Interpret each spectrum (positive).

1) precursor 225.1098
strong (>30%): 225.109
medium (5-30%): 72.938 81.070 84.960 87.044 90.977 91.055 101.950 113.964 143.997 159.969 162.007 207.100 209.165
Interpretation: Ion formula probably C10H18NaO4+. The call may need more than this one scan. RT 4.7 min.

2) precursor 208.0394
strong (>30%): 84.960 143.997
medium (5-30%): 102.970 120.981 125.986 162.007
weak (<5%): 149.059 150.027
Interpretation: Probably not a sample metabolite as such: calcium adduct ion, CaC7H10N3O2+. RT 4.8 min.

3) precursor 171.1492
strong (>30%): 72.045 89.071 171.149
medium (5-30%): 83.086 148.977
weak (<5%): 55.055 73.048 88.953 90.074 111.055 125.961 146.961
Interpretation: Ion C9H19N2O+, likely [M+H]+ of C9H18N2O; structure open. RT 4.8 min.
Possible structures for C9H18N2O [M+H]+ (probability): 3-Cyclohexyl-1,1-dimethylurea, CN(C)C(=O)NC1CCCCC1, p=14%; something else, p=86%
Peak formulas, by exact mass: 171.149 precursor; 89.071 C3H9N2O+ loss of C6H10; 83.086 C6H11+ loss of C3H8N2O; 72.045 C3H6NO+ loss of C6H13N; 55.055 C4H7+

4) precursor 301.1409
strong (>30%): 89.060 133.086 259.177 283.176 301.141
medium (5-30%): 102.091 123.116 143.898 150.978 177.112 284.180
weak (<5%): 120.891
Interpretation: Fragments with one fitting formula: 133.086 C6H13O3+, 123.116 C9H15+, 89.060 C4H9O2+. Often a marker: 133.086 (polyethylene glycol unit), 89.060 (polyethylene glycol unit); isomers are possible. RT 4.8 min.

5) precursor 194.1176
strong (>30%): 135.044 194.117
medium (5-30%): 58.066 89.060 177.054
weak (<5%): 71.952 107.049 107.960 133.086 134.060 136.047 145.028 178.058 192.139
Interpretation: Ion formula probably C11H16NO2+. The call may need more than this one scan. RT 4.8 min.
Possible structures (probability): (4-carboxyphenyl)methyl-trimethylazanium, C[N+](C)(C)Cc1ccc(C(=O)O)cc1 as [M]+, p=18%; (3-carboxyphenyl)methyl-trimethylazanium, C[N+](C)(C)Cc1cccc(C(=O)O)c1 as [M]+, p=13%; 1,3-Benzodioxolylbutanamine, CCC(N)Cc1ccc2c(c1)OCO2 as [M+H]+, p=4%; something else, p=65%
Peak formulas, by exact mass: 194.117 precursor; 135.044 C8H7O2+ loss of C3H9N; 107.049 C7H7O+ loss of C4H9NO; 58.066 C3H8N+

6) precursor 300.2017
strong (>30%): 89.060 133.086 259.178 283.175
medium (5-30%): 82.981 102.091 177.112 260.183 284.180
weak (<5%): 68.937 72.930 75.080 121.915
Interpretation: Tentatively Hexaethylene glycol, OCCOCCOCCOCCOCCOCCO (C12H26O7, [M+NH4]+). Class: Organooxygen compounds. RT 4.8 min.
Possible structures for C12H26O7 [M+NH4]+ (probability): Hexaethylene glycol, OCCOCCOCCOCCOCCOCCO, p=69%; something else, p=31%
Peak formulas, by exact mass: 283.175 C12H27O7+ loss of NH3; 133.086 C6H13O3+; 89.060 C4H9O2+

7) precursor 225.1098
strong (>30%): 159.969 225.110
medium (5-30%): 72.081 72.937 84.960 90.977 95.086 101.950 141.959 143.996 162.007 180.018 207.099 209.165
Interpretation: Ion formula probably C10H18NaO4+. The call may need more than this one scan. RT 4.9 min.

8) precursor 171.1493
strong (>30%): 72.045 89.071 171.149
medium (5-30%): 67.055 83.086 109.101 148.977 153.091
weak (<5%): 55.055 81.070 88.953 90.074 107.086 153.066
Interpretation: [M+H]+ of C9H18N2O; a weak lead is 3-Cyclohexyl-1,1-dimethylurea, CN(C)C(=O)NC1CCCCC1 or something close to it. RT 4.9 min.
Possible structures for C9H18N2O [M+H]+ (probability): 3-Cyclohexyl-1,1-dimethylurea, CN(C)C(=O)NC1CCCCC1, p=40%; something else, p=60%
Peak formulas, by exact mass: 171.149 precursor; 109.101 C8H13+ loss of CH6N2O; 107.086 C8H11+ loss of CH8N2O; 89.071 C3H9N2O+ loss of C6H10; 83.086 C6H11+ loss of C3H8N2O; 81.070 C6H9+ loss of C3H10N2O; 72.045 C3H6NO+ loss of C6H13N; 67.055 C5H7+; 55.055 C4H7+

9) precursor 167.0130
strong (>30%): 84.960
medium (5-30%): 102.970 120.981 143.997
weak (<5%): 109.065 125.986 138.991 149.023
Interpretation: Likely inorganic or metal-containing ion. RT 4.9 min.

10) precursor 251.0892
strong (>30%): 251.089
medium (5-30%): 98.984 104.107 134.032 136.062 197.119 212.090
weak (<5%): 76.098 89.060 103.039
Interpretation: Ion formula C11H16NaO5+; adduct and structure open. This ion alone may not settle the call. RT 4.9 min.

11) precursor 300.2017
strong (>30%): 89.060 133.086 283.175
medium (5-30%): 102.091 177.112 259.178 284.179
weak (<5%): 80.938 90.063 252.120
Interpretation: [M+NH4]+ of C12H26O7, probably Hexaethylene glycol, OCCOCCOCCOCCOCCOCCO. Class: Organooxygen compounds. RT 4.9 min.
Possible structures for C12H26O7 [M+NH4]+ (probability): Hexaethylene glycol, OCCOCCOCCOCCOCCOCCO, p=71%; something else, p=29%
Peak formulas, by exact mass: 283.175 C12H27O7+ loss of NH3; 133.086 C6H13O3+; 89.060 C4H9O2+

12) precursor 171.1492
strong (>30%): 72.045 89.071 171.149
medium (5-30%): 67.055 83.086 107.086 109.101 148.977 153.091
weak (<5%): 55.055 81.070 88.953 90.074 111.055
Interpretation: [M+H]+ of C9H18N2O; a weak lead is 3-Cyclohexyl-1,1-dimethylurea, CN(C)C(=O)NC1CCCCC1 or something close to it. RT 4.9 min.
Possible structures for C9H18N2O [M+H]+ (probability): 3-Cyclohexyl-1,1-dimethylurea, CN(C)C(=O)NC1CCCCC1, p=39%; something else, p=61%
Peak formulas, by exact mass: 171.149 precursor; 109.101 C8H13+ loss of CH6N2O; 107.086 C8H11+ loss of CH8N2O; 89.071 C3H9N2O+ loss of C6H10; 83.086 C6H11+ loss of C3H8N2O; 81.070 C6H9+ loss of C3H10N2O; 72.045 C3H6NO+ loss of C6H13N; 67.055 C5H7+; 55.055 C4H7+

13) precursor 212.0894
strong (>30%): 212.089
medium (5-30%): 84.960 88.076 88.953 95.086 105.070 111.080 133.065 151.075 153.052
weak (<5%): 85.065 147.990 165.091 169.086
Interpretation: Fragments with one fitting formula: 88.076 C4H10NO+, 85.065 C5H9O+. RT 4.9 min.

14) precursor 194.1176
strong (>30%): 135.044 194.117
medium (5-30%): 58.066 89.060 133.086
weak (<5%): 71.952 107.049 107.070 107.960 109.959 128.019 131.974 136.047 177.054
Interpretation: Ion C11H16NO2+, likely [M+H]+ of C11H15NO2; structure open. A better scan would help confirm this. RT 5.0 min.
Peak formulas, by exact mass: 194.117 precursor; 135.044 C8H7O2+ loss of C3H9N; 107.049 C7H7O+ loss of C4H9NO; 58.066 C3H8N+

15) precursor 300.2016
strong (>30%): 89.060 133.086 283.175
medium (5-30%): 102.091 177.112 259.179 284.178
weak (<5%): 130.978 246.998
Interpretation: [M+NH4]+ of C12H26O7, probably Hexaethylene glycol, OCCOCCOCCOCCOCCOCCO. Class: Organooxygen compounds. RT 5.0 min.
Possible structures for C12H26O7 [M+NH4]+ (probability): Hexaethylene glycol, OCCOCCOCCOCCOCCOCCO, p=71%; something else, p=29%
Peak formulas, by exact mass: 283.175 C12H27O7+ loss of NH3; 133.086 C6H13O3+; 89.060 C4H9O2+

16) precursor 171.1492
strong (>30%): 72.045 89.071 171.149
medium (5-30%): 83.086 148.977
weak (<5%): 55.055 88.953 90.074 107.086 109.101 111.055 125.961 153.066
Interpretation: Ion C9H19N2O+, likely [M+H]+ of C9H18N2O; structure open. RT 5.0 min.
Possible structures for C9H18N2O [M+H]+ (probability): 3-Cyclohexyl-1,1-dimethylurea, CN(C)C(=O)NC1CCCCC1, p=14%; something else, p=86%
Peak formulas, by exact mass: 171.149 precursor; 89.071 C3H9N2O+ loss of C6H10; 83.086 C6H11+ loss of C3H8N2O; 72.045 C3H6NO+ loss of C6H13N; 55.055 C4H7+

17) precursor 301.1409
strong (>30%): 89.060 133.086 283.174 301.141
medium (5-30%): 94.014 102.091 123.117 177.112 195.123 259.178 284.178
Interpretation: Fragments with one fitting formula: 123.117 C9H15+, 89.060 C4H9O2+. Often a marker: 89.060 (polyethylene glycol unit); isomers are possible. RT 5.0 min.

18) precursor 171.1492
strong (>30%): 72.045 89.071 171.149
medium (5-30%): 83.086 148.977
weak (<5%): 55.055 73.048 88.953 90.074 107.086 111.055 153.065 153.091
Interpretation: Ion C9H19N2O+, likely [M+H]+ of C9H18N2O; structure open. RT 5.0 min.
Possible structures for C9H18N2O [M+H]+ (probability): 3-Cyclohexyl-1,1-dimethylurea, CN(C)C(=O)NC1CCCCC1, p=14%; something else, p=86%
Peak formulas, by exact mass: 171.149 precursor; 89.071 C3H9N2O+ loss of C6H10; 83.086 C6H11+ loss of C3H8N2O; 72.045 C3H6NO+ loss of C6H13N; 55.055 C4H7+

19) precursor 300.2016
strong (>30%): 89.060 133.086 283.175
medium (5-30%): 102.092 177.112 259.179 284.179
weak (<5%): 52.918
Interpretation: [M+NH4]+ of C12H26O7, probably Hexaethylene glycol, OCCOCCOCCOCCOCCOCCO. Class: Organooxygen compounds. RT 5.1 min.
Possible structures for C12H26O7 [M+NH4]+ (probability): Hexaethylene glycol, OCCOCCOCCOCCOCCOCCO, p=71%; something else, p=29%
Peak formulas, by exact mass: 283.175 C12H27O7+ loss of NH3; 133.086 C6H13O3+; 89.060 C4H9O2+

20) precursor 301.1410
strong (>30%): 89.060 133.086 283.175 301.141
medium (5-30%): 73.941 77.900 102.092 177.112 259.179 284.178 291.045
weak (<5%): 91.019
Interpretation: Fragments with one fitting formula: 102.092 C5H12NO+, 89.060 C4H9O2+. Often a marker: 89.060 (polyethylene glycol unit); isomers are possible. RT 5.1 min.

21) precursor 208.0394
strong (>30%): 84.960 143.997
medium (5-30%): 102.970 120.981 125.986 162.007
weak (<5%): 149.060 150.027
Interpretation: Probably not a sample metabolite as such: calcium adduct ion, CaC7H10N3O2+. RT 5.1 min.

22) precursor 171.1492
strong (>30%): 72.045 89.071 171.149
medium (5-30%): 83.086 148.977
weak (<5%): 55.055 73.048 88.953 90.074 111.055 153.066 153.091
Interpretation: Ion C9H19N2O+, likely [M+H]+ of C9H18N2O; structure open. RT 5.1 min.
Possible structures for C9H18N2O [M+H]+ (probability): 3-Cyclohexyl-1,1-dimethylurea, CN(C)C(=O)NC1CCCCC1, p=14%; something else, p=86%
Peak formulas, by exact mass: 171.149 precursor; 89.071 C3H9N2O+ loss of C6H10; 83.086 C6H11+ loss of C3H8N2O; 72.045 C3H6NO+ loss of C6H13N; 55.055 C4H7+

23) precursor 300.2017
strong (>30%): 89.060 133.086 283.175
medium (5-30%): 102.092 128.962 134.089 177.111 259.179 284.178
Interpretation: [M+NH4]+ of C12H26O7, probably Hexaethylene glycol, OCCOCCOCCOCCOCCOCCO. Class: Organooxygen compounds. RT 5.1 min.
Possible structures for C12H26O7 [M+NH4]+ (probability): Hexaethylene glycol, OCCOCCOCCOCCOCCOCCO, p=71%; something else, p=29%
Peak formulas, by exact mass: 283.175 C12H27O7+ loss of NH3; 133.086 C6H13O3+; 89.060 C4H9O2+

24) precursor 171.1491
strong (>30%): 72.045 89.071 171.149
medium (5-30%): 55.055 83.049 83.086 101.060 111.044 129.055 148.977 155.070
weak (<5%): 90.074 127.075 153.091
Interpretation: [M+H]+ of C9H18N2O; a weak lead is 3-Cyclohexyl-1,1-dimethylurea, CN(C)C(=O)NC1CCCCC1 or something close to it. RT 5.2 min.
Possible structures for C9H18N2O [M+H]+ (probability): 3-Cyclohexyl-1,1-dimethylurea, CN(C)C(=O)NC1CCCCC1, p=39%; something else, p=61%
Peak formulas, by exact mass: 171.149 precursor; 89.071 C3H9N2O+ loss of C6H10; 83.086 C6H11+ loss of C3H8N2O; 83.049 C5H7O+ loss of C4H12N2; 72.045 C3H6NO+ loss of C6H13N; 55.055 C4H7+

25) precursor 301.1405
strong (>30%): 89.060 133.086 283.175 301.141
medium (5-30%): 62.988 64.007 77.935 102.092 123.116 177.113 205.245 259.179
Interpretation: Fragments with one fitting formula: 123.116 C9H15+, 89.060 C4H9O2+. Often a marker: 89.060 (polyethylene glycol unit); isomers are possible. RT 5.2 min.

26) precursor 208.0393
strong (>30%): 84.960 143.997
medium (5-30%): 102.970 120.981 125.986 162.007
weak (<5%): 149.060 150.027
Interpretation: Probably not a sample metabolite as such: calcium adduct ion, CaC7H10N3O2+. RT 5.2 min.

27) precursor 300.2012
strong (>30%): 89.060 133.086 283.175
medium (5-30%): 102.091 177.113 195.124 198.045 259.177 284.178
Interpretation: [M+NH4]+ of C12H26O7, probably Hexaethylene glycol, OCCOCCOCCOCCOCCOCCO. Class: Organooxygen compounds. RT 5.2 min.
Possible structures for C12H26O7 [M+NH4]+ (probability): Hexaethylene glycol, OCCOCCOCCOCCOCCOCCO, p=71%; something else, p=29%
Peak formulas, by exact mass: 283.175 C12H27O7+ loss of NH3; 195.124 C8H19O5+; 133.086 C6H13O3+; 89.060 C4H9O2+

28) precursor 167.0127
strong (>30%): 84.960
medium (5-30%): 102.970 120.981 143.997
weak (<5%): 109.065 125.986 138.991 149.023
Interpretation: Likely inorganic or metal-containing ion. RT 5.2 min.

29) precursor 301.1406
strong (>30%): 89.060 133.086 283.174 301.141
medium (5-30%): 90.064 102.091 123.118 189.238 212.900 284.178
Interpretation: Fragments with one fitting formula: 123.118 C9H15+, 89.060 C4H9O2+. Often a marker: 89.060 (polyethylene glycol unit); isomers are possible. RT 5.3 min.

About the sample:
Organism or sample type: Mitragyna speciosa
Acquired on: Q Exactive Plus
Strain: red vein
Material: leaf
Method: positive mode, Q Exactive Plus
Title: Mitragyna speciosa alkaloid fraction from MeOH crude extract
